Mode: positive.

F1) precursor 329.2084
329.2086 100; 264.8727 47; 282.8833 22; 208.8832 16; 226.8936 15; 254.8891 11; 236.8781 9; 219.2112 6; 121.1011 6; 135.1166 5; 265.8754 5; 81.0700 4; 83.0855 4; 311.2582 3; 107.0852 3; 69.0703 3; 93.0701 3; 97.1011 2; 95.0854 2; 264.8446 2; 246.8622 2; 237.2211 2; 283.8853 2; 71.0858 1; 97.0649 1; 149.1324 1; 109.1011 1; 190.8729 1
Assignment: Ion formula probably C19H30NaO3+. A better scan would help confirm this. Much of the strong signal is not assigned to this ion. It comes off at 432 s.

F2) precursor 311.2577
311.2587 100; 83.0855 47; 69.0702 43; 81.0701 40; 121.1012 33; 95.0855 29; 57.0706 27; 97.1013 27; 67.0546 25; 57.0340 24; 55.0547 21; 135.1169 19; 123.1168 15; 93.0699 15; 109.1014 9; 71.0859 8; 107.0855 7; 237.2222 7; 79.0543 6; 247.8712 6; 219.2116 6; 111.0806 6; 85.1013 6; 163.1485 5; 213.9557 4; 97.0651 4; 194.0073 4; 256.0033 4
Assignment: Ion C19H35O3+, likely [M+H-H2O]+ of C19H36O4; structure open. Class: Glycerolipids. It comes off at 433 s.
Fragment ions: 55.0547: C4H7+; 57.0340: C3H5O+; 57.0706: C4H9+; 67.0546: C5H7+; 69.0702: C5H9+; 71.0859: C5H11+; 79.0543: C6H7+; 81.0701: C6H9+; 83.0855: C6H11+; 85.1013: C6H13+; 93.0699: C7H9+; 95.0855: C7H11+; 97.0651: C6H9O+; 97.1013: C7H13+; 107.0855: C8H11+; 109.1014: C8H13+; 111.0806: C7H11O+; 121.1012: C9H13+ (C10H22O3 lost); 123.1168: C9H15+ (C10H20O3 lost); 135.1169: C10H15+ (C9H20O3 lost); 163.1485: C12H19+ (C7H16O3 lost); 219.2116: C16H27+ (C3H8O3 lost); 237.2222: C16H29O+ (C3H6O2 lost); 311.2587: C19H35O3+ (precursor)

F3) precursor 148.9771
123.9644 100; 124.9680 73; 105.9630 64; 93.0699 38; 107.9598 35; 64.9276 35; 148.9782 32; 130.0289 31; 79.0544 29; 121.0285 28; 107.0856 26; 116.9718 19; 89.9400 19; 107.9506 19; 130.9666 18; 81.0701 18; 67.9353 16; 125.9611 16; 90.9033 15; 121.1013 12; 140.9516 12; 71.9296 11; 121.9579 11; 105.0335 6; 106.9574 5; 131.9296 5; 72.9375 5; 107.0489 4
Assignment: Ion formula probably C3H4ClFNaO2+. This spectrum alone may not be enough to confirm it. Much of the strong signal is not assigned to this ion. It comes off at 433 s.

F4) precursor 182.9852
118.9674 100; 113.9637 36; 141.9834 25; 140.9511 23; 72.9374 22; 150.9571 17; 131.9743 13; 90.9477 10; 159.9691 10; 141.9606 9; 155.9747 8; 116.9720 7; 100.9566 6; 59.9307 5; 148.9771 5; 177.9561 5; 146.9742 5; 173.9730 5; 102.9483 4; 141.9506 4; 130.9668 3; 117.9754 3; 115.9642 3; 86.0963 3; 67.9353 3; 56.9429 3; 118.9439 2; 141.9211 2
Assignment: Likely inorganic or metal-containing ion. It comes off at 434 s.

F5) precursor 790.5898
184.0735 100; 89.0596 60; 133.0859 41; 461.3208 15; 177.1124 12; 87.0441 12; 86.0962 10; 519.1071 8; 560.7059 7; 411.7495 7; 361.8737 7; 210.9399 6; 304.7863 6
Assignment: Small ions: 133.0859 C6H13O3+, 89.0596 C4H9O2+, 87.0441 C4H7O2+, 86.0962 C5H12N+. Commonly read as 133.0859 (polyethylene glycol unit), 89.0596 (polyethylene glycol unit), though other structures fit. It comes off at 435 s.

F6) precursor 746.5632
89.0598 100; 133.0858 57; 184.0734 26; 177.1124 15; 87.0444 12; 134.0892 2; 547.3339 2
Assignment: Ion formula probably C37H80NO13+. Class: Organooxygen compounds. It comes off at 436 s.
Fragment ions: 87.0444: C4H7O2+; 89.0598: C4H9O2+; 133.0858: C6H13O3+; 177.1124: C8H17O4+; 184.0734: C9H12O4+•
Possible structures for C37H76O13 [M+NH4]+ (probability): CCCCCCCCCCCCCOCCOCCOCCOCCOCCOCCOCCOCCOCCOCCOCCOCCO (0.16); CCCCCCCCCCCC(C)OCCOCCOCCOCCOCCOCCOCCOCCOCCOCCOCCOCCO (in silico) (0.06); not listed (0.78)

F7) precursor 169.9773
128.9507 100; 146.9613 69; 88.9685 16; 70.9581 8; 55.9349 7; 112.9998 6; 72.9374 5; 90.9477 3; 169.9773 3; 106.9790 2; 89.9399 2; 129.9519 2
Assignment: Likely inorganic or metal-containing ion. It comes off at 437 s.

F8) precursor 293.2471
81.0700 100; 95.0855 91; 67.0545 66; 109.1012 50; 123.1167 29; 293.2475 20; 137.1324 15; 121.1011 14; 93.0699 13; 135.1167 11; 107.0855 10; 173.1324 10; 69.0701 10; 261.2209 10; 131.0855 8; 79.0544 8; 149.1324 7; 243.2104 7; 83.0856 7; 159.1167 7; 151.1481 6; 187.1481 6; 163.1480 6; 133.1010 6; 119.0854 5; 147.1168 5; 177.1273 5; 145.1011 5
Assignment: Tentatively the lipid FA 18:3 methyl ester (C19H32O2, [M+H]+). It comes off at 437 s.
Fragment ions: 67.0545: C5H7+; 69.0701: C5H9+; 79.0544: C6H7+; 81.0700: C6H9+; 83.0856: C6H11+; 93.0699: C7H9+; 95.0855: C7H11+ (C12H22O2 lost); 107.0855: C8H11+ (C11H22O2 lost); 109.1012: C8H13+ (C11H20O2 lost); 119.0854: C9H11+ (C10H22O2 lost); 121.1011: C9H13+ (C10H20O2 lost); 123.1167: C9H15+ (C10H18O2 lost); 131.0855: C10H11+ (C9H22O2 lost); 133.1010: C10H13+ (C9H20O2 lost); 135.1167: C10H15+ (C9H18O2 lost); 137.1324: C10H17+ (C9H16O2 lost); 145.1011: C11H13+ (C8H20O2 lost); 147.1168: C11H15+ (C8H18O2 lost); 149.1324: C11H17+ (C8H16O2 lost); 151.1481: C11H19+ (C8H14O2 lost); 159.1167: C12H15+ (C7H18O2 lost); 163.1480: C12H19+ (C7H14O2 lost); 177.1273: C12H17O+ (C7H16O lost); 243.2104: C18H27+ (CH6O2 lost); 261.2209: C18H29O+ (CH4O lost); 293.2475: C19H33O2+ (precursor)

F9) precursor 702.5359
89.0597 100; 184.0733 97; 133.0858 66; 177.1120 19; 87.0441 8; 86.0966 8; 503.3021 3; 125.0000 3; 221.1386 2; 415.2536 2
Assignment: Small ions: 133.0858 C6H13O3+, 89.0597 C4H9O2+, 87.0441 C4H7O2+, 86.0966 C5H12N+. Commonly read as 133.0858 (polyethylene glycol unit), 89.0597 (polyethylene glycol unit), though other structures fit. It comes off at 437 s.

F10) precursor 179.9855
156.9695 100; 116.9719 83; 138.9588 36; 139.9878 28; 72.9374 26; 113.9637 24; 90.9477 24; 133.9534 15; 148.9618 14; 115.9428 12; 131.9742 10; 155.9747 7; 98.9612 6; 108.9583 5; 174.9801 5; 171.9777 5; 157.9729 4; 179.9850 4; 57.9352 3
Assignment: Probably not a sample metabolite as such: iron adduct ion, FeC5H6N3O+. It comes off at 438 s.

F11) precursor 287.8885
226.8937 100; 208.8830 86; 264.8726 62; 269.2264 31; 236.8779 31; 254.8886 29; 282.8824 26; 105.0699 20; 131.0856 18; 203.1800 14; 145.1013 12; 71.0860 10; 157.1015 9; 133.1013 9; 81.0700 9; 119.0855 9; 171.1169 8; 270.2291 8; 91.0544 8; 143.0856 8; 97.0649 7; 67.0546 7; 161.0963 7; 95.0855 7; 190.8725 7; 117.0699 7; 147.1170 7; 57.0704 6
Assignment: Likely inorganic or metal-containing ion. A better scan would help confirm this. It comes off at 438 s.

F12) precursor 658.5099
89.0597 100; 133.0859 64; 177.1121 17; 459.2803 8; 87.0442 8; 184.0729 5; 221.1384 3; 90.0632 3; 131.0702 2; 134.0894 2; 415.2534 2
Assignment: Ion C33H72NO11+, likely [M+NH4]+ of C33H68O11; structure open. It comes off at 438 s.
Fragment ions: 87.0442: C4H7O2+; 89.0597: C4H9O2+; 133.0859: C6H13O3+; 177.1121: C8H17O4+; 459.2803: C20H43O11+ (C13H29N lost)
Possible structures for C33H68O11 [M+NH4]+ (probability): C13-Alcohol-10-ethoxylate, CCCCCCCCCCCCCOCCOCCOCCOCCOCCOCCOCCOCCOCCOCCO (0.23); CCCCCCCCCCCC(C)OCCOCCOCCOCCOCCOCCOCCOCCOCCOCCO (0.20); CC(C)CCCCCCCCCCOCCOCCOCCOCCOCCOCCOCCOCCOCCOCCO (0.05); not listed (0.52)

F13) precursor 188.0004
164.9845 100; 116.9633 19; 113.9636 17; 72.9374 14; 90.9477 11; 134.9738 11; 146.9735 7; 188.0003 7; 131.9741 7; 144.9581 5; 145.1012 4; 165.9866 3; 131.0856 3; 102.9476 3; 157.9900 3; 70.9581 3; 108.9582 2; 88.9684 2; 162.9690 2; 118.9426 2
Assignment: Likely inorganic or metal-containing ion. It comes off at 439 s.

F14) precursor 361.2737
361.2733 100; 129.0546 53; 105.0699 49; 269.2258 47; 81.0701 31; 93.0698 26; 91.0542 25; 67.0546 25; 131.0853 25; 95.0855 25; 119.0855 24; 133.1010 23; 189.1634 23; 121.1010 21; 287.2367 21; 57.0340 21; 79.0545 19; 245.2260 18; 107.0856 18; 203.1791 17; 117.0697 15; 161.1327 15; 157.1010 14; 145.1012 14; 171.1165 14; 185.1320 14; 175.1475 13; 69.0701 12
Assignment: Likely the lipid MG 20:4 (C23H38O4, [M+H-H2O]+). It comes off at 440 s.
Fragment ions: 57.0340: C3H5O+; 67.0546: C5H7+; 69.0701: C5H9+; 79.0545: C6H7+; 81.0701: C6H9+; 91.0542: C7H7+; 93.0698: C7H9+; 95.0855: C7H11+; 105.0699: C8H9+; 107.0856: C8H11+; 117.0697: C9H9+; 119.0855: C9H11+; 121.1010: C9H13+; 129.0546: C6H9O3+; 131.0853: C10H11+; 133.1010: C10H13+; 145.1012: C11H13+; 157.1010: C12H13+; 161.1327: C12H17+; 171.1165: C13H15+ (C10H22O3 lost); 175.1475: C13H19+ (C10H18O3 lost); 185.1320: C14H17+ (C9H20O3 lost); 189.1634: C14H21+ (C9H16O3 lost); 203.1791: C15H23+ (C8H14O3 lost); 245.2260: C18H29+ (C5H8O3 lost); 269.2258: C20H29+ (C3H8O3 lost); 287.2367: C20H31O+ (C3H6O2 lost); 361.2733: C23H37O3+ (precursor)

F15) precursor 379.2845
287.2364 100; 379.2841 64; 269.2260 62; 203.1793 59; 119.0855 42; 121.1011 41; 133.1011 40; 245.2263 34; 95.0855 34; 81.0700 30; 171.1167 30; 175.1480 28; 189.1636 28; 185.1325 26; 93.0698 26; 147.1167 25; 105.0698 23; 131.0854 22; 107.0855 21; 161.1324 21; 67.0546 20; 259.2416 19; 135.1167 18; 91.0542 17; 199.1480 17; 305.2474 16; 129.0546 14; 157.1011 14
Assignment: Ion C23H39O4+, likely [M+H]+ of C23H38O4; structure open. It comes off at 441 s.
Fragment ions: 67.0546: C5H7+; 81.0700: C6H9+; 91.0542: C7H7+; 93.0698: C7H9+; 95.0855: C7H11+; 105.0698: C8H9+; 107.0855: C8H11+; 119.0855: C9H11+; 121.1011: C9H13+; 129.0546: C6H9O3+; 131.0854: C10H11+; 133.1011: C10H13+; 135.1167: C10H15+; 147.1167: C11H15+; 157.1011: C12H13+; 161.1324: C12H17+; 171.1167: C13H15+; 175.1480: C13H19+; 185.1325: C14H17+ (C9H22O4 lost); 189.1636: C14H21+ (C9H18O4 lost); 199.1480: C15H19+ (C8H20O4 lost); 203.1793: C15H23+ (C8H16O4 lost); 245.2263: C18H29+ (C5H10O4 lost); 259.2416: C19H31+ (C4H8O4 lost); 269.2260: C20H29+ (C3H10O4 lost); 287.2364: C20H31O+ (C3H8O3 lost); 305.2474: C20H33O2+ (C3H6O2 lost); 379.2841: C23H39O4+ (precursor)

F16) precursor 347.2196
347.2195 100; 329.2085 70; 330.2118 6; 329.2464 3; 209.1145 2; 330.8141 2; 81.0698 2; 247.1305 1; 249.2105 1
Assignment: Ion C19H32NaO4+, likely [M+Na]+ of C19H32O4; structure open. It comes off at 441 s.
Fragment ions: 329.2085: C19H30NaO3+ (H2O lost); 347.2195: C19H32NaO4+ (precursor)

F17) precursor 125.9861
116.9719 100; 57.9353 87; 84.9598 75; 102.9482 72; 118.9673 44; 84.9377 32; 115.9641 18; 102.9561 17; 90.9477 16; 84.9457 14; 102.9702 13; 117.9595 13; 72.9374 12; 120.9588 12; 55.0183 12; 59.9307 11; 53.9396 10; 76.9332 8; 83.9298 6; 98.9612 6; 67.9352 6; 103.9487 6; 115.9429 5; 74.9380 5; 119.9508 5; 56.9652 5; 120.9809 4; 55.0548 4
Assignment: Likely inorganic or metal-containing ion. It comes off at 441 s.

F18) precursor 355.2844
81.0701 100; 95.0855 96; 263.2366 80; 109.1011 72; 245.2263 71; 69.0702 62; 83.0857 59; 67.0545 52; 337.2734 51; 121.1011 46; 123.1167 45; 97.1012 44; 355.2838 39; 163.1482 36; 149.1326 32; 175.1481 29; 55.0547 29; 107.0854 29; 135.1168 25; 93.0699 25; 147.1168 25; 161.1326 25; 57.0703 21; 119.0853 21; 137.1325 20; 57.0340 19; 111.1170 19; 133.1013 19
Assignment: Ion C21H39O4+, likely [M+H]+ of C21H38O4; structure open. It comes off at 441 s.
Fragment ions: 55.0547: C4H7+; 57.0340: C3H5O+; 57.0703: C4H9+; 67.0545: C5H7+; 69.0702: C5H9+; 81.0701: C6H9+; 83.0857: C6H11+; 93.0699: C7H9+; 95.0855: C7H11+; 97.1012: C7H13+; 107.0854: C8H11+; 109.1011: C8H13+; 111.1170: C8H15+; 119.0853: C9H11+; 121.1011: C9H13+; 123.1167: C9H15+; 133.1013: C10H13+; 135.1168: C10H15+; 137.1325: C10H17+; 147.1168: C11H15+; 149.1326: C11H17+; 161.1326: C12H17+ (C9H22O4 lost); 163.1482: C12H19+ (C9H20O4 lost); 175.1481: C13H19+ (C8H20O4 lost); 245.2263: C18H29+ (C3H10O4 lost); 263.2366: C18H31O+ (C3H8O3 lost); 337.2734: C21H37O3+ (H2O lost); 355.2838: C21H39O4+ (precursor)

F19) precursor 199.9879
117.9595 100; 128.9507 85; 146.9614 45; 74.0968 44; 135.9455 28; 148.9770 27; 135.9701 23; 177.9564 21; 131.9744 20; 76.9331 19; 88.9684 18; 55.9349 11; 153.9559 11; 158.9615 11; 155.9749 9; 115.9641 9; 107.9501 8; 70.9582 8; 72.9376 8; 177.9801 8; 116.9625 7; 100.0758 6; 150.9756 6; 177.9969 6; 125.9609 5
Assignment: Likely inorganic or metal-containing ion. It comes off at 442 s.

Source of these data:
Species: Mus musculus
Mass spectrometer: Q Exactive
Method: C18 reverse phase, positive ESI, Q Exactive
Material: kidney
Extract: methanol-water (1:1)
Sex: female
Title: ABX 3D Mouse Plates 17-21
Repository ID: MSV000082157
